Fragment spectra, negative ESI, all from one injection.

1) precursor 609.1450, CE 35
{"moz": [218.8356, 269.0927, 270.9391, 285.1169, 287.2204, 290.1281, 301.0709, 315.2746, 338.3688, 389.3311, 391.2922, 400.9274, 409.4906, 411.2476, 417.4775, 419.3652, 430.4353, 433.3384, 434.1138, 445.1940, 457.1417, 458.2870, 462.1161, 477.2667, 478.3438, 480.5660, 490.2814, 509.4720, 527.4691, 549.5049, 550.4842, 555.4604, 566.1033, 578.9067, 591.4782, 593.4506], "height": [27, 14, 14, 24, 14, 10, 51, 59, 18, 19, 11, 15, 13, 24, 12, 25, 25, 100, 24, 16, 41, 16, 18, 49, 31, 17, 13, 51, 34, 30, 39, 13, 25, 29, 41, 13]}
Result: Tentative composition C27H29O16-. Some main peaks are unassigned, so the spectrum may be mixed. Retention time: 46.1 min.

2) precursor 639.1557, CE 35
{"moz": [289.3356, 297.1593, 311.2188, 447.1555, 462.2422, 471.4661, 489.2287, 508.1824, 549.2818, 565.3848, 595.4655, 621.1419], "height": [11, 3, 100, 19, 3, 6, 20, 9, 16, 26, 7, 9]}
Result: Tentative composition C28H31O17-. A better scan would help confirm this. Some main peaks are unassigned, so the spectrum may be mixed. Retention time: 46.0 min.

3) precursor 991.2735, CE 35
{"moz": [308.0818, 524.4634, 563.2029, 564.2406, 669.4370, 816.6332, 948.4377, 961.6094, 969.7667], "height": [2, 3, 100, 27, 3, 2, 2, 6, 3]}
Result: Tentative composition C45H51O25-. A better scan would help confirm this. Retention time: 45.9 min.

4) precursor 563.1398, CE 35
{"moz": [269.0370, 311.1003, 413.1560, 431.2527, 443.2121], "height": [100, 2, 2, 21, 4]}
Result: Tentative composition C26H27O14-. A better scan would help confirm this. Some main peaks are unassigned, so the spectrum may be mixed. Retention time: 46.0 min.

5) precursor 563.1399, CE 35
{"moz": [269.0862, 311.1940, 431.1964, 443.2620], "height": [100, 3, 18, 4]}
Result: Composition C26H27O14-; not identified further. A better scan would help confirm this. Retention time: 45.9 min.

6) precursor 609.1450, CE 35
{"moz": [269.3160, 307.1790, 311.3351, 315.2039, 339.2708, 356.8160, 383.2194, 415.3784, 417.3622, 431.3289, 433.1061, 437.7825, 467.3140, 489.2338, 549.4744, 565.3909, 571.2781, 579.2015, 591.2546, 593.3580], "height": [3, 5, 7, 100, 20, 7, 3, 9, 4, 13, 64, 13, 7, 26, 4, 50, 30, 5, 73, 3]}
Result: Tentative composition C27H29O16-. Some main peaks are unassigned, so the spectrum may be mixed. Retention time: 46.0 min.

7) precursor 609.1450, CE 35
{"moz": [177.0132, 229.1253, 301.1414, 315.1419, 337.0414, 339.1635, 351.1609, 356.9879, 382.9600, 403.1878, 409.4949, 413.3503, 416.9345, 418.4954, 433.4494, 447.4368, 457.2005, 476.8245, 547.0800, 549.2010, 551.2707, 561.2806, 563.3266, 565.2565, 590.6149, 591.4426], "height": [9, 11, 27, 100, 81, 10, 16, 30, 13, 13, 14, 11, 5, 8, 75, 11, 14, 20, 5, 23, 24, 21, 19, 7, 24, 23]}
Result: Tentative composition C27H29O16-. A better scan would help confirm this. Some main peaks are unassigned, so the spectrum may be mixed. Retention time: 45.9 min.

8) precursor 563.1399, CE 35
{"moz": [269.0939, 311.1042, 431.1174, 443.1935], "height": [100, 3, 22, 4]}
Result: Composition C26H27O14-; not identified further. A better scan would help confirm this. Some main peaks are unassigned, so the spectrum may be mixed. Retention time: 46.0 min.

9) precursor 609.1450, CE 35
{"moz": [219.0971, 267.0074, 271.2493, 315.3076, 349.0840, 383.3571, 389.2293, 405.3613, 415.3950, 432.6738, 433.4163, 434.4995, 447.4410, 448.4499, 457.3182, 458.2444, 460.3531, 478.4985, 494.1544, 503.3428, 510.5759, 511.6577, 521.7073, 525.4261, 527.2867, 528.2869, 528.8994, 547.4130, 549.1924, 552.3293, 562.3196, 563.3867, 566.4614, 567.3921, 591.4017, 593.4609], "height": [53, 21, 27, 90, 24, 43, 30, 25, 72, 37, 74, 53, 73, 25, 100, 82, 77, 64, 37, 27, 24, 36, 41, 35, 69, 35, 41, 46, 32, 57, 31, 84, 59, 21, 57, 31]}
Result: Tentative composition C27H29O16-. Some main peaks are unassigned, so the spectrum may be mixed. Retention time: 46.0 min.

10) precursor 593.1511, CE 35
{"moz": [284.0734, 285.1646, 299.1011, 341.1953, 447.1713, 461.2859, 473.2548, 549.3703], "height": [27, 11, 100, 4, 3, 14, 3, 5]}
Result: Tentative composition C27H29O15-. This ion alone may not settle the call. Retention time: 46.1 min.

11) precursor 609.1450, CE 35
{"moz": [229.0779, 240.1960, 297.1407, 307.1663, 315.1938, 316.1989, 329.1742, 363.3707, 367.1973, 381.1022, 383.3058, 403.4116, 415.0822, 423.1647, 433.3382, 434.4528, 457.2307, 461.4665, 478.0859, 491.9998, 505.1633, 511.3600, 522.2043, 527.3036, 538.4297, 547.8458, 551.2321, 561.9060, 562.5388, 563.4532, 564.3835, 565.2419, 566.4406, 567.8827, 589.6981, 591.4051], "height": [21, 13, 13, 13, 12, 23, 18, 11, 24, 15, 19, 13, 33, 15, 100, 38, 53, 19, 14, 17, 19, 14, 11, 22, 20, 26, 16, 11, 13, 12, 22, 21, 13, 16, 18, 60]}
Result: Tentative composition C27H29O16-. Some main peaks are unassigned, so the spectrum may be mixed. Retention time: 46.0 min.

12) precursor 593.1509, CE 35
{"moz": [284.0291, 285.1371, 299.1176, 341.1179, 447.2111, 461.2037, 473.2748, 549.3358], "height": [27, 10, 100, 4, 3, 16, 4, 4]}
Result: Tentative composition C27H29O15-. This ion alone may not settle the call. Some main peaks are unassigned, so the spectrum may be mixed. Retention time: 46.0 min.

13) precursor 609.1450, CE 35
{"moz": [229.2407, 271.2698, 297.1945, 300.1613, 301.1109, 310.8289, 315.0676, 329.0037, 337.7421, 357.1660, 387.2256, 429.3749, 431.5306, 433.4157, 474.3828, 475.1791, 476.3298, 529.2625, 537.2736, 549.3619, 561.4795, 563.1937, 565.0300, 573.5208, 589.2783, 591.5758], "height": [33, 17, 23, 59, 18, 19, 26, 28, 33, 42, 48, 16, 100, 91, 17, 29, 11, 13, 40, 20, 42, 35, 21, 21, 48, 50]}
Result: Tentative composition C27H29O16-. A better scan would help confirm this. Some main peaks are unassigned, so the spectrum may be mixed. Retention time: 45.9 min.

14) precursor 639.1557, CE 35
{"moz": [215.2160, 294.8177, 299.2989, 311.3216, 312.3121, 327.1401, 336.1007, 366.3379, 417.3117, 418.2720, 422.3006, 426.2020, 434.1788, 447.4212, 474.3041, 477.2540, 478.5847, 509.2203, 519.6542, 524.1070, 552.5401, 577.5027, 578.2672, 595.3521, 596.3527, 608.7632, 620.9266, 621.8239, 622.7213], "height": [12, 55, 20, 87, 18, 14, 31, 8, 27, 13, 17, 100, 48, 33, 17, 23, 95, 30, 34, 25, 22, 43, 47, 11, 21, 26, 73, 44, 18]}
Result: Tentative composition C28H31O17-. This ion alone may not settle the call. Some main peaks are unassigned, so the spectrum may be mixed. Retention time: 46.0 min.

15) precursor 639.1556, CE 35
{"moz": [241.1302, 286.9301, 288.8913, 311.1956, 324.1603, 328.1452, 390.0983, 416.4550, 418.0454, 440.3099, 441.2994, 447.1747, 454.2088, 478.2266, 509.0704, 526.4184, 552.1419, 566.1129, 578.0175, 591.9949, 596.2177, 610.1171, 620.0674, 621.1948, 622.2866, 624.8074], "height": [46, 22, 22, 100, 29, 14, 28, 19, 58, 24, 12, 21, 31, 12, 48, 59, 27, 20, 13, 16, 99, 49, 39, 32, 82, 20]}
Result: Tentative composition C28H31O17-. A better scan would help confirm this. Some main peaks are unassigned, so the spectrum may be mixed. Retention time: 46.1 min.

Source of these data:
Listed for the study as a whole: Petroselinum crispum, blank sample
Instrument: LTQ-FT (Thermo Fisher Scientific)
Sample metadata: cultivar: Paramount; organism: Petroselinum crispum; tissue: root
Study: LC-MS analysis of parsley
